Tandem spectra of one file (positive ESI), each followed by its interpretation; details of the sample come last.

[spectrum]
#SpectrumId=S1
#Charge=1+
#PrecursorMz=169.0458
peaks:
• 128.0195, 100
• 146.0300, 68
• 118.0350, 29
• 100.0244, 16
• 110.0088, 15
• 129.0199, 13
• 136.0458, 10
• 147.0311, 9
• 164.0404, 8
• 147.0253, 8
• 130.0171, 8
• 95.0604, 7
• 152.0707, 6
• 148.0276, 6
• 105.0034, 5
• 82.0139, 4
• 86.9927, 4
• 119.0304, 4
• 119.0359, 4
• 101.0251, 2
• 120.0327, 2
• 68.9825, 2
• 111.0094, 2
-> No formula scored well. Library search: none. RT = 0.2 min

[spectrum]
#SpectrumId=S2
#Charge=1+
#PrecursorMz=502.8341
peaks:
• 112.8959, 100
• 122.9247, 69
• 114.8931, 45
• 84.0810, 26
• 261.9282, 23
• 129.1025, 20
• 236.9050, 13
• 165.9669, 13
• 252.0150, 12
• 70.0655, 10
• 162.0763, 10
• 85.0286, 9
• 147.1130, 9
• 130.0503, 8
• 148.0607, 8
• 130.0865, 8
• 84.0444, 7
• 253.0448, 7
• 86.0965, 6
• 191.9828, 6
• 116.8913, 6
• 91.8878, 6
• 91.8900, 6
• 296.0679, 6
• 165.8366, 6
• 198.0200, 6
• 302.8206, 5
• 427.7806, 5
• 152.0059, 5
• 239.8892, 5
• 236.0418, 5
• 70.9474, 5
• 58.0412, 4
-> Small ions: 162.0763 C6H12NO4+, 148.0607 C5H10NO4+, 147.1130 C6H15N2O2+, 130.0503 C5H8NO3+, 129.1025 C6H13N2O+, 85.0286 C4H5O2+, 84.0810 C5H10N+, 70.0655 C4H8N+. No formula scored well. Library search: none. RT = 0.3 min

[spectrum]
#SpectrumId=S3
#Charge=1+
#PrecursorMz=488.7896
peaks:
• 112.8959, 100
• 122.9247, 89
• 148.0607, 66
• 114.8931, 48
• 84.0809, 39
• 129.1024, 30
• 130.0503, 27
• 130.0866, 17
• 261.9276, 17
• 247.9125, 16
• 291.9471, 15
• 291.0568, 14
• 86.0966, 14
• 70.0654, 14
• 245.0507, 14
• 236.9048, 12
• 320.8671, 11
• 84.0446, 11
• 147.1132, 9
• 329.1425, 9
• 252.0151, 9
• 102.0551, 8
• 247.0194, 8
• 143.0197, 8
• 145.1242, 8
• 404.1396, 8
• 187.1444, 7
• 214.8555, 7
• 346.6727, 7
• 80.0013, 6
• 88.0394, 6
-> Small ions: 148.0607 C5H10NO4+, 130.0866 C6H12NO2+, 130.0503 C5H8NO3+, 129.1024 C6H13N2O+, 86.0966 C5H12N+, 84.0809 C5H10N+, 84.0446 C4H6NO+, 70.0654 C4H8N+. No formula scored well. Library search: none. RT = 0.3 min

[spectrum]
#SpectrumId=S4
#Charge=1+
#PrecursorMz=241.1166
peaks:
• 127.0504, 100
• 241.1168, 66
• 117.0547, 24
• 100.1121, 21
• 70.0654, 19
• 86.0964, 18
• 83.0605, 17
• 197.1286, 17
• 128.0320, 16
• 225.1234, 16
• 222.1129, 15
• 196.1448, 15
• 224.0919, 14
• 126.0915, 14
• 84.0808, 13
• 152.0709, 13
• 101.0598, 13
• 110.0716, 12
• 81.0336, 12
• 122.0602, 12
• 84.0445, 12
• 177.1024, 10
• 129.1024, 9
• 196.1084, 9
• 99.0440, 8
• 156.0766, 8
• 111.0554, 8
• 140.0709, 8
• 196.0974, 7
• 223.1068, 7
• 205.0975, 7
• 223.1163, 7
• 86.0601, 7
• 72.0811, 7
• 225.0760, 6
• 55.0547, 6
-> Main product ions: 127.0504 C5H7N2O2+, 117.0547 C5H9O3+, 100.1121 C6H14N+, 86.0964 C5H12N+, 83.0605 C4H7N2+, 70.0654 C4H8N+. C9H18N2NaO4+; most likely C9H18N2O4 as [M+Na]+. No structure assigned. Class: Carboxylic acids and derivatives. RT = 0.5 min

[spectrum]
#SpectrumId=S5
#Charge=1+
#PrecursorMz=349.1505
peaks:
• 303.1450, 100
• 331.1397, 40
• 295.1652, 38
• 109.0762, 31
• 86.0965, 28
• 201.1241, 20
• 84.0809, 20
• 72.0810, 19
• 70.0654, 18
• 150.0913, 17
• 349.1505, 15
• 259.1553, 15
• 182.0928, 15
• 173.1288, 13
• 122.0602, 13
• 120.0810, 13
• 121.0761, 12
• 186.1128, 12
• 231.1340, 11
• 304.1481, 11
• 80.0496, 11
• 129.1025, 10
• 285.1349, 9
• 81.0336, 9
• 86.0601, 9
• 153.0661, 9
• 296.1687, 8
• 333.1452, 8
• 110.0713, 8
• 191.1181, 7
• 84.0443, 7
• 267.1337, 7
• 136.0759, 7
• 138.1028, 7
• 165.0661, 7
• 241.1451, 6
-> Losses from the precursor: H2O to 331.1397, CH2O2 to 303.1450. Main product ions: 331.1397 C16H19N4O4+, 303.1450 C15H19N4O3+, 109.0762 C6H9N2+. Best ion formula, uncertain: C16H21N4O5+. RT = 0.5 min

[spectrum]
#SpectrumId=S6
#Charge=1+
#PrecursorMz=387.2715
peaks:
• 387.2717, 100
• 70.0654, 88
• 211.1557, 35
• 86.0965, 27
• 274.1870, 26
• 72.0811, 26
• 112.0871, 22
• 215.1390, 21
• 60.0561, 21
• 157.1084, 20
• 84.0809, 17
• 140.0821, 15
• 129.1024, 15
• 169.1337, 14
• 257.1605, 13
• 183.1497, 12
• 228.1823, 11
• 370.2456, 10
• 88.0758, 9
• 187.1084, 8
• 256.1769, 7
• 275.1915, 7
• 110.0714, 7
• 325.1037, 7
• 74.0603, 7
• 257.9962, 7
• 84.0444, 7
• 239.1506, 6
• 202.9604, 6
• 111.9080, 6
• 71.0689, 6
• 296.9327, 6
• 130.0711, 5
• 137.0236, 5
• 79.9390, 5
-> Losses from the precursor: NH3 to 370.2456. Main product ions: 211.1557 C10H19N4O+, 70.0654 C4H8N+. C17H35N6O4+; most likely C17H34N6O4 as [M+H]+. No structure assigned. Class: Polypeptides. RT = 0.6 min.
Possible structures for C17H34N6O4 [M+H]+ (probability): Arg-Val-Ile, CCC(C)C(NC(=O)C(NC(=O)C(N)CCCN=C(N)N)C(C)C)C(=O)O, p=17%; Arg-Val-Leu, CC(C)CC(NC(=O)C(NC(=O)C(N)CCCN=C(N)N)C(C)C)C(=O)O, p=9%; none of these, p=74%

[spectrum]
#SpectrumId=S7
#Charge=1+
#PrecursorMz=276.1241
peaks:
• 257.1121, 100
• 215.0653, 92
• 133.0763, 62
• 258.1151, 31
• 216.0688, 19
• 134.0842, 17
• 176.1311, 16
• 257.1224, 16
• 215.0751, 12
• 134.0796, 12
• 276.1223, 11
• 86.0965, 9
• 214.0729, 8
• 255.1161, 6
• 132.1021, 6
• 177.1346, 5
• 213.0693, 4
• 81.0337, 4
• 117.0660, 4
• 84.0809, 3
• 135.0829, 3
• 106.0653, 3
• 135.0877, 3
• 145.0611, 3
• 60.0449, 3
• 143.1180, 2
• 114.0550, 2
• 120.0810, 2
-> Small ions: 133.0763 C8H9N2+, 86.0965 C5H12N+. No formula scored well. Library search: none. RT = 0.6 min

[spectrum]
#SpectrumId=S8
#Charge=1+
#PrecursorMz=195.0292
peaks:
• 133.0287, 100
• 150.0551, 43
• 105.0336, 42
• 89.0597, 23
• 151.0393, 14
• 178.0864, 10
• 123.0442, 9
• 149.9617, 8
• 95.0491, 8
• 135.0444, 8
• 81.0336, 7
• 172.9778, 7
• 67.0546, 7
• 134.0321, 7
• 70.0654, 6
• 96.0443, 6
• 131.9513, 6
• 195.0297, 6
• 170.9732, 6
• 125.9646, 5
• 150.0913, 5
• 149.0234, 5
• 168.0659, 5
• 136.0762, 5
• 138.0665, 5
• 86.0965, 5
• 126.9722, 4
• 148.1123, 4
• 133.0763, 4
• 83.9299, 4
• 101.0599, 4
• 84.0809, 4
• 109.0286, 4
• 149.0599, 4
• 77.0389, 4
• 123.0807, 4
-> Losses from the precursor: CO2 to 151.0393. Small ions: 123.0442 C7H7O2+, 81.0336 C5H5O+. No formula scored well. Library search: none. RT = 0.7 min

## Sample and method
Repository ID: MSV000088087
